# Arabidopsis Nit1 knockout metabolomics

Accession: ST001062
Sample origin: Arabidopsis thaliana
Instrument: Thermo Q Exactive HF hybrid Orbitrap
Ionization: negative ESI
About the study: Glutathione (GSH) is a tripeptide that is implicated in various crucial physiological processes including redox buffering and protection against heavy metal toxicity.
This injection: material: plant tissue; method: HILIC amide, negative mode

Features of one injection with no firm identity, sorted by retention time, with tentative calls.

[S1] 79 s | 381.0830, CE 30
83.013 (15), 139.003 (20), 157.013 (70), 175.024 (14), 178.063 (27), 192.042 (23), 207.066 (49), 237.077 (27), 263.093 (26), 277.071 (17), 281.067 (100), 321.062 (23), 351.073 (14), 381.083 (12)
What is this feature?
The ion is C17H17O10-.

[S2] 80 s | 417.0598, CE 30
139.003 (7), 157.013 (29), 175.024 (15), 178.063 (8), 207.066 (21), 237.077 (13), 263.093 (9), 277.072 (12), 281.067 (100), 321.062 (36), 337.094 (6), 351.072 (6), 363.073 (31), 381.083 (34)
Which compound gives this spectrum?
The ion is C17H18ClO10-. Another ion of the same compound would help confirm this.

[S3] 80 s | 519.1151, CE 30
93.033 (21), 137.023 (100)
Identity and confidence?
Best ion formula, uncertain: C24H23O13-.

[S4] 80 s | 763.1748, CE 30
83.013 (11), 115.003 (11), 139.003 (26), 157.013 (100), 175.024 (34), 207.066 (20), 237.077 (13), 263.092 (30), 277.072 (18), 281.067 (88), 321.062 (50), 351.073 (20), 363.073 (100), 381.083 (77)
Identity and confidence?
Best ion formula, uncertain: C34H35O20-.

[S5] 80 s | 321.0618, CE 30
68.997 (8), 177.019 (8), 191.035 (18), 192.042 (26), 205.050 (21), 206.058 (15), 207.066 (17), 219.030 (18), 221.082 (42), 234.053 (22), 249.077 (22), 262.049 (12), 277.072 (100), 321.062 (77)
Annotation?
C15H13O8-; most likely C15H14O8 as [M-H]-. No structure assigned.

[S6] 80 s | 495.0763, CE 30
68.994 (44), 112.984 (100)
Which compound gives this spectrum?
C19H18F3O12-; most likely C17H18O10 as [M+CF3COO]-. No structure assigned. Another ion of the same compound would help confirm this.

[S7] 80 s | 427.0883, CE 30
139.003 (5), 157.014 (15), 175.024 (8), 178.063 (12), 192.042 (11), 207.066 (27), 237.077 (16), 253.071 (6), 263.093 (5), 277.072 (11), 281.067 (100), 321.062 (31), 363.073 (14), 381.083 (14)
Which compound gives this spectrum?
The ion is C18H19O12-. Another ion of the same compound would help confirm this.

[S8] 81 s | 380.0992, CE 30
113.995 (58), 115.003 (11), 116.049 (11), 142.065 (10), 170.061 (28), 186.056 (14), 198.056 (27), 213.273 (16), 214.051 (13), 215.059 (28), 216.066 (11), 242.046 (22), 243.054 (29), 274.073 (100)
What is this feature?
The ion is C17H18NO9-. Another ion of the same compound would help confirm this.

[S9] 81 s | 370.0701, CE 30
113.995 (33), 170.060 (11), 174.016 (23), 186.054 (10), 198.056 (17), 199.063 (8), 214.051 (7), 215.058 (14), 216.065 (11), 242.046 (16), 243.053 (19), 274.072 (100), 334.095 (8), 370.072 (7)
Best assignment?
C16H17ClNO7-; most likely C16H17NO7 as [M+Cl]-. No structure assigned. Another ion of the same compound would help confirm this.

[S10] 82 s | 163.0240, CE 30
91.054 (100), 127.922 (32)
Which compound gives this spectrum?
Best ion formula, uncertain: C5H7O6-. Another ion of the same compound would help confirm this.

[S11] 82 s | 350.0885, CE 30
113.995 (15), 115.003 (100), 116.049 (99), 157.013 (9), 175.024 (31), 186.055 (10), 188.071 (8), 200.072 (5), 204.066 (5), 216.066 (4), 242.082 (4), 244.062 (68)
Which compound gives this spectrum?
Best ion formula, uncertain: C16H16NO8-.

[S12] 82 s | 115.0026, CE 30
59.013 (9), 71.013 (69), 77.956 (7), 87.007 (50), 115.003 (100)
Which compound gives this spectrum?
Precursor loses CO to 87.007, CO2 to 71.013. C4H3O4-; most likely C4H4O4 as [M-H]-. No structure assigned. This scan alone may not settle the call.
Structure candidates for C4H4O4 [M-H]-, most likely first: Fumaric acid, O=C(O)C=CC(=O)O, p=0.31; 3-hydroxy-4-oxobut-2-enoic acid, O=CC(O)=CC(=O)O, p=0.03; 2-methyl-3-oxooxirane-2-carboxylic acid, CC1(C(=O)O)OC1=O, p=0.03; something else, p=0.63

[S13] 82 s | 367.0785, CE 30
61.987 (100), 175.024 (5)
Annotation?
Formula candidates: C16H19N2O4S2- (100% of fragment height).

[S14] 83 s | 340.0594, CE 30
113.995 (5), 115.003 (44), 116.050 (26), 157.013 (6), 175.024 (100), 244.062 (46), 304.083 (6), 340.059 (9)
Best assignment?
C15H15ClNO6-; most likely C15H15NO6 as [M+Cl]-. No structure assigned.
Structure candidates for C15H15NO6 [M+Cl]-, most likely first: O=C1OC2C(O)COC2(O)C1(O)Cc1c[nH]c2ccccc12, p=0.13; O=C1OC2C(O)COC2(OCc2c[nH]c3ccccc23)C1O, p=0.08; O=C1OC(C(O)CO)C(=O)C1(O)Cc1c[nH]c2ccccc12 (in silico), p=0.04; O=C1OC(C(O)CO)C(O)=C1OCc1c[nH]c2ccccc12 (in silico), p=0.03; something else, p=0.72

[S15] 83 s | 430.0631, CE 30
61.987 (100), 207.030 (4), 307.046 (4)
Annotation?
Formula candidates: C13H20NO13S- (100% of fragment height).

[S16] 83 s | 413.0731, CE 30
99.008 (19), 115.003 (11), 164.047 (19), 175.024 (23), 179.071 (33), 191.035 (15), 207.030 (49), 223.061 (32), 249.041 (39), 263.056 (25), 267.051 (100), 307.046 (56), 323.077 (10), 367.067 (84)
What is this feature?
Best ion formula, uncertain: C17H17O12-. Another ion of the same compound would help confirm this.

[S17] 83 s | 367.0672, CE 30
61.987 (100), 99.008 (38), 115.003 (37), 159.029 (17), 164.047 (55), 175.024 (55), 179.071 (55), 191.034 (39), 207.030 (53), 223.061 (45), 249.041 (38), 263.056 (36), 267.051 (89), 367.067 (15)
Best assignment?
Precursor loses C6H8O6 to 191.034. Best ion formula, uncertain: C16H15O10-. The spectrum may be mixed.

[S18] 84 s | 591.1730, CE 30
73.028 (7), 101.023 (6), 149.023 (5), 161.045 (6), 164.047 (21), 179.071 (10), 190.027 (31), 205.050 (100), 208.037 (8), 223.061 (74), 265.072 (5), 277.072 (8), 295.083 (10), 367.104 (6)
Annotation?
Likely Disinapoyl Hexoside, COc1cc(C=CC(=O)OC2OC(CO)C(O)C(O)C2OC(=O)C=Cc2cc(OC)c(O)c(OC)c2)cc(OC)c1O or a close isomer (C28H32O14, [M-H]-). Class: Cinnamic acids and derivatives.
Structure candidates for C28H32O14 [M-H]-, most likely first: Disinapoyl Hexoside, COc1cc(C=CC(=O)OC2OC(CO)C(O)C(O)C2OC(=O)C=Cc2cc(OC)c(O)c(OC)c2)cc(OC)c1O, p=0.26; something else, p=0.74

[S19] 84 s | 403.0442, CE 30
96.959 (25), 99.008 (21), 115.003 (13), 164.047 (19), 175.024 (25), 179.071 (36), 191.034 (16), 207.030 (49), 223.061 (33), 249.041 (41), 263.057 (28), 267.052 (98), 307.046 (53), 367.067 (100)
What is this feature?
Best ion formula, uncertain: C16H16ClO10-. Another ion of the same compound would help confirm this.

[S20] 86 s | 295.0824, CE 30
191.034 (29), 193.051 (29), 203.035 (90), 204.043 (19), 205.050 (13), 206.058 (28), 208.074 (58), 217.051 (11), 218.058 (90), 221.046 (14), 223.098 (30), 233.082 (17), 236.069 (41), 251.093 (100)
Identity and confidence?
The ion is C14H15O7-.

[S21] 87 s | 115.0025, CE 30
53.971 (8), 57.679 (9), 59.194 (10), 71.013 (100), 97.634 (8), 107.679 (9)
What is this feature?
Precursor loses CO2 to 71.013. Tentatively Fumaric acid, O=C(O)C=CC(=O)O (C4H4O4, [M-H]-). This scan alone may not settle the call.
Structure candidates for C4H4O4 [M-H]-, most likely first: Fumaric acid, O=C(O)C=CC(=O)O, p=0.62; something else, p=0.38

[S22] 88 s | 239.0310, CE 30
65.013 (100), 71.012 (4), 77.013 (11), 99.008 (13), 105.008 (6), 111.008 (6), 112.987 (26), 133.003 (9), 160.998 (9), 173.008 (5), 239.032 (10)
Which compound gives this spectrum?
C9H7N2O6-; most likely C9H8N2O6 as [M-H]-. No structure assigned.

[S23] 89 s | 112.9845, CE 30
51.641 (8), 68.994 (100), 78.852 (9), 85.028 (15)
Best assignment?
Precursor loses CO2 to 68.994. The ion is C2F3O2-. Class: Carboxylic acids and derivatives. The spectrum may be mixed.

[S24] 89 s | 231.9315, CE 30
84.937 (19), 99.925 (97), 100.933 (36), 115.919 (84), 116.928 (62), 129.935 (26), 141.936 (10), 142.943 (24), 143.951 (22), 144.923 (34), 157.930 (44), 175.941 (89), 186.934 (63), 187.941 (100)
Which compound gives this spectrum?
Reads as inorganic or metal-containing ion.

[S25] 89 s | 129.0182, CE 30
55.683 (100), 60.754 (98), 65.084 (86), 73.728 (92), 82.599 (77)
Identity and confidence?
Best ion formula, uncertain: C5H5O4-. This scan alone may not settle the call. Much of the strong signal is not assigned to this ion.

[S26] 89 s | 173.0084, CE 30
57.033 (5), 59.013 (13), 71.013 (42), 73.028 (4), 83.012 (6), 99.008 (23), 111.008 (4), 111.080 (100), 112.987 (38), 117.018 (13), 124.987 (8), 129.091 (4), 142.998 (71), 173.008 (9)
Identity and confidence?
Precursor loses CH2O to 142.998, C2H4O2 to 112.987, C2H2O3 to 99.008. The ion is C6H5O6-.

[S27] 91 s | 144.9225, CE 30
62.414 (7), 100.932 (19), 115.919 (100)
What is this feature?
Reads as inorganic or metal-containing ion.

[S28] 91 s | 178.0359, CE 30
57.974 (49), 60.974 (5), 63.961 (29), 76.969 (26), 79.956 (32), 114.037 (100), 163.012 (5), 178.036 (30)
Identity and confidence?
Reads as inorganic or metal-containing ion.

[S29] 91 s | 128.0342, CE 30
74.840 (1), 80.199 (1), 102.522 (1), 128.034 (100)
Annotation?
The ion is C5H6NO3-. This scan alone may not settle the call.
